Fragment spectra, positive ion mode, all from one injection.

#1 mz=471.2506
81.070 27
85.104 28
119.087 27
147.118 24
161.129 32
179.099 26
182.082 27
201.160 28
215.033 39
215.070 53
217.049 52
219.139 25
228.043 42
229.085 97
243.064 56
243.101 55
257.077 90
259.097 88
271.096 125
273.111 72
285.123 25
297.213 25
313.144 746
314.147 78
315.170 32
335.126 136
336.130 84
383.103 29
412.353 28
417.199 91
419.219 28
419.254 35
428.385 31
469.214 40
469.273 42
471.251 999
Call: Ion formula probably C29H36NaO4+. This ion alone may not settle the call. Retention time: 657 s.

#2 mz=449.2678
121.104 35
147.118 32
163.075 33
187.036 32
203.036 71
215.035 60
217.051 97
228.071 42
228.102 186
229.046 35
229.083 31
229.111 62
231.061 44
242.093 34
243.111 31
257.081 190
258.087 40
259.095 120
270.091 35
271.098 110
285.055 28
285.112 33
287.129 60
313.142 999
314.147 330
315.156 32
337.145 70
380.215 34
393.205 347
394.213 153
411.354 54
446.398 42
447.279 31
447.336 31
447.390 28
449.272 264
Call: Ion formula probably C29H37O4+. This scan alone may not settle the call. Retention time: 657 s.
Peak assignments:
- 449.272 C29H37O4+ (precursor)
- 394.213 C25H30O4+•
- 393.205 C25H29O4+ loss of C4H8
- 313.142 C19H21O4+ loss of C10H16
- 259.095 C15H15O4+ loss of C14H22
- 257.081 C15H13O4+ loss of C14H24

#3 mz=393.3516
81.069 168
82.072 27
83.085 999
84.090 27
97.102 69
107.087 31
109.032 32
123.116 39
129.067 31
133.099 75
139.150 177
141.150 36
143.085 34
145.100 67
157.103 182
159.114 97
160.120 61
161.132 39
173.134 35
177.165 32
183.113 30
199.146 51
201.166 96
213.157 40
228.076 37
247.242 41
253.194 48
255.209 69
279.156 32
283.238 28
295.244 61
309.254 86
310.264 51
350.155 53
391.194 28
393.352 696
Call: Ion formula probably C29H45+. This ion alone may not settle the call. Retention time: 657 s.
Peak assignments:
- 393.352 C29H45+ (precursor)
- 253.194 C19H25+ loss of C10H20
- 199.146 C15H19+ loss of C14H26
- 145.100 C11H13+
- 97.102 C7H13+
- 83.085 C6H11+
- 81.069 C6H9+

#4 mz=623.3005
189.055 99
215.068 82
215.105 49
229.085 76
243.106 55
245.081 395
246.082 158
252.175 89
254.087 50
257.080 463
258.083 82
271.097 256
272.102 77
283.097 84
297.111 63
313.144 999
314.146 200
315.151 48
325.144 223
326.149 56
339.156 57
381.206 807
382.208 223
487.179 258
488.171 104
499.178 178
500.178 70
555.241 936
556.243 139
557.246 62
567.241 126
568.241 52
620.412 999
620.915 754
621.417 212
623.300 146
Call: Ion formula probably C39H43O7+. This scan alone may not settle the call. Retention time: 657 s.

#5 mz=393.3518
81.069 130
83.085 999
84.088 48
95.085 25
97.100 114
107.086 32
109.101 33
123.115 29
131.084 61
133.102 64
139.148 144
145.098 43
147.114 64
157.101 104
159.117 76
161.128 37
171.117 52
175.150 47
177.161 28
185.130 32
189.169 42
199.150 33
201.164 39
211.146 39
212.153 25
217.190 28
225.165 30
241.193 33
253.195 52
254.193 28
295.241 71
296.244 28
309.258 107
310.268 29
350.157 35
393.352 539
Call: Formula candidates: C29H45+ (score 0.59, explains 53%). Under C29H45+: main product ions: 295.241 C22H31+, 159.117 C12H15+, 157.101 C12H13+, 139.148 C10H19+, 133.102 C10H13+, 131.084 C10H11+, 97.100 C7H13+, 83.085 C6H11+, 81.069 C6H9+. Retention time: 658 s.

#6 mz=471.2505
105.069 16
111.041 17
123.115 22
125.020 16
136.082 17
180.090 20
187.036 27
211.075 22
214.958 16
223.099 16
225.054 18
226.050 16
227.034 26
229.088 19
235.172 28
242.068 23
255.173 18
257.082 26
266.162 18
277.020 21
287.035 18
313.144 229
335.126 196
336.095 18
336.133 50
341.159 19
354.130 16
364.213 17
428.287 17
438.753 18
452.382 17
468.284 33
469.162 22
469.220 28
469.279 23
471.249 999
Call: Ion formula probably C29H36NaO4+. This ion alone may not settle the call. Retention time: 658 s.

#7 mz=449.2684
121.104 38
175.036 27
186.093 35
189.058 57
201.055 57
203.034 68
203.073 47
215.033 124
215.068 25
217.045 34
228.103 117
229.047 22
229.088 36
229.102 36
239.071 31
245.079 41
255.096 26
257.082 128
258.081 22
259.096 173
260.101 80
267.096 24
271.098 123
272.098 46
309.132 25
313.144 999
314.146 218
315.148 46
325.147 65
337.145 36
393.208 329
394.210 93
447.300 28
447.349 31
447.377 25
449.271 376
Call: Ion formula probably C29H37O4+. This scan alone may not settle the call. Retention time: 658 s.

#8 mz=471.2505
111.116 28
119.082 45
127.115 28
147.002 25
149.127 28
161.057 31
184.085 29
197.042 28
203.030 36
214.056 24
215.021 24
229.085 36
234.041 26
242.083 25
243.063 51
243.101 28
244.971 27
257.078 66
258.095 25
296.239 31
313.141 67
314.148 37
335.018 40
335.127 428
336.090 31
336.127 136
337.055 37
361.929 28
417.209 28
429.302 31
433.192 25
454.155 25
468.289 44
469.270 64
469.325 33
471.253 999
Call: Fragments with one fitting formula: 149.127 C6H17N2O2+, 111.116 C8H15+. Retention time: 659 s.

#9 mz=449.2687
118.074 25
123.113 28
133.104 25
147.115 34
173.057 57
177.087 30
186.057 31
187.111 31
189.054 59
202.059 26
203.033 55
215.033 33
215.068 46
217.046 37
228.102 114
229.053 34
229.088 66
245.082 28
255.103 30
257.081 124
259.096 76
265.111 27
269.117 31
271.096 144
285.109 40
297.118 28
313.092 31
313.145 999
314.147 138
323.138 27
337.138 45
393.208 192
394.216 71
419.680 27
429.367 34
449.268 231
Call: Ion formula probably C29H37O4+. This scan alone may not settle the call. Retention time: 660 s.

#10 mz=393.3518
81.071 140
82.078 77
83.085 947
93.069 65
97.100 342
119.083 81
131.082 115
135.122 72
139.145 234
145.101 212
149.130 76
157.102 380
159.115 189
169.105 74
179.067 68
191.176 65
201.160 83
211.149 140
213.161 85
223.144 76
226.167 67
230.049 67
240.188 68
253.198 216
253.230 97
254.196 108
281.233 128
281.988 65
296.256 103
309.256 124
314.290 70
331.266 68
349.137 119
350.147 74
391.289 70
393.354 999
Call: Fragments with one fitting formula: 145.101 C11H13+, 97.100 C7H13+, 83.085 C6H11+. Retention time: 660 s.

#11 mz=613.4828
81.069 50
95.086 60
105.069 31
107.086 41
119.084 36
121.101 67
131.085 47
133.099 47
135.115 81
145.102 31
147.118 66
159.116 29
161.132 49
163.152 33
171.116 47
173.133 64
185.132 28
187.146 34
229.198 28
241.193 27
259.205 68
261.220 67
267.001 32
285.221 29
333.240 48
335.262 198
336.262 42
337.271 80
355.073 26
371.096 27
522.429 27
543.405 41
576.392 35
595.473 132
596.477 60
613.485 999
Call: Fragments with one fitting formula: 171.116 C13H15+, 161.132 C12H17+, 159.116 C12H15+, 131.085 C10H11+, 105.069 C8H9+, 81.069 C6H9+. Retention time: 661 s.

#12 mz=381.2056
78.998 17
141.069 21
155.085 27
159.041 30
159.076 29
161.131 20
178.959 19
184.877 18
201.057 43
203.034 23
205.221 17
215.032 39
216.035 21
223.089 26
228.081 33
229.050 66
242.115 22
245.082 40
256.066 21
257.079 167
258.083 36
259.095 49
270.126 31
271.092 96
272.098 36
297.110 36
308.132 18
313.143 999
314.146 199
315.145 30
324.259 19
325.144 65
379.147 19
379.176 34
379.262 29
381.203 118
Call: Ion C24H29O4+, likely [M+H]+ of C24H28O4; structure open. This scan alone may not settle the call. Retention time: 661 s.
Peak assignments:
- 381.203 C24H29O4+ (precursor)
- 313.143 C19H21O4+ loss of C5H8
- 259.095 C15H15O4+ loss of C9H14
- 257.079 C15H13O4+ loss of C9H16
- 229.050 C13H9O4+ loss of C11H20

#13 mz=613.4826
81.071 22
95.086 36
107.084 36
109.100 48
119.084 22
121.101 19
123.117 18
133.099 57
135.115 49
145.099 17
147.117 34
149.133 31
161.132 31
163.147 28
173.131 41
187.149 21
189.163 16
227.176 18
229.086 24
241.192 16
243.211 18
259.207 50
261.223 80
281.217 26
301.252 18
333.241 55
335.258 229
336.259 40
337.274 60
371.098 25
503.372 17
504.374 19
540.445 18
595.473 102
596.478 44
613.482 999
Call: Ion C39H65O5+, likely [M+H]+ of C39H64O5; structure open. Class: Glycerolipids. This scan alone may not settle the call. Retention time: 662 s.
Peak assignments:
- 613.482 C39H65O5+ (precursor)
- 503.372 C31H51O5+ loss of C8H14
- 335.258 C21H35O3+
- 333.241 C21H33O3+
- 301.252 C21H33O+
- 189.163 C14H21+
- 173.131 C13H17+
- 163.147 C12H19+
- 161.132 C12H17+
- 147.117 C11H15+
- 123.117 C9H15+
- 121.101 C9H13+
- 119.084 C9H11+
- 109.100 C8H13+
- 107.084 C8H11+
- 95.086 C7H11+

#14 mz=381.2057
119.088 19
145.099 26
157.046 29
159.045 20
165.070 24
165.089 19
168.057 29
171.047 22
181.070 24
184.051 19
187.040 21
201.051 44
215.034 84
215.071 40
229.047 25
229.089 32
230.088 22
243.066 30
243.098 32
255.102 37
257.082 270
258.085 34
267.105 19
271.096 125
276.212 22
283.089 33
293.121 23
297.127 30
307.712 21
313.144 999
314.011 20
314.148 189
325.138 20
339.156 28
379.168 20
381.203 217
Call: Ion formula probably C24H29O4+. This scan alone may not settle the call. Retention time: 664 s.

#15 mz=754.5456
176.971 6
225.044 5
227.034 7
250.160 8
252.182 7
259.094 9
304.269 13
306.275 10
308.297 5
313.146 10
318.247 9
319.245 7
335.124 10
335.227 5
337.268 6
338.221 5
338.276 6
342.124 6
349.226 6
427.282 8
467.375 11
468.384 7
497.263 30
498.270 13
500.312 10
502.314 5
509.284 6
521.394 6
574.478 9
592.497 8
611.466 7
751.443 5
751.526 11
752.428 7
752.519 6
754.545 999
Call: Ion formula probably C40H77NNaO10+. This scan alone may not settle the call. Retention time: 665 s.

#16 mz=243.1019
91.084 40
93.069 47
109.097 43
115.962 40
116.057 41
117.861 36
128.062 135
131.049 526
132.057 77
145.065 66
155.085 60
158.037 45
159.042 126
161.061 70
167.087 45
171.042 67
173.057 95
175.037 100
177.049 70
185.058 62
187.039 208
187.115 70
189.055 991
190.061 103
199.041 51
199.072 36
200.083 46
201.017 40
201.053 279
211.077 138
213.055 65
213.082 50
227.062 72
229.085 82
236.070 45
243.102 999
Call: Losses from the precursor: C4H8 to 187.039. Fragments with one fitting formula: 155.085 C12H11+. Retention time: 665 s.

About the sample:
Organism or sample type: Citrus sinensis
MS platform: maXis 4G
Preparation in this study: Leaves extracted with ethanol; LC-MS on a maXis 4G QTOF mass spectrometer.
Sample: method: maXis 4G LC-MS; extract: ethanol; material: leaf
Study: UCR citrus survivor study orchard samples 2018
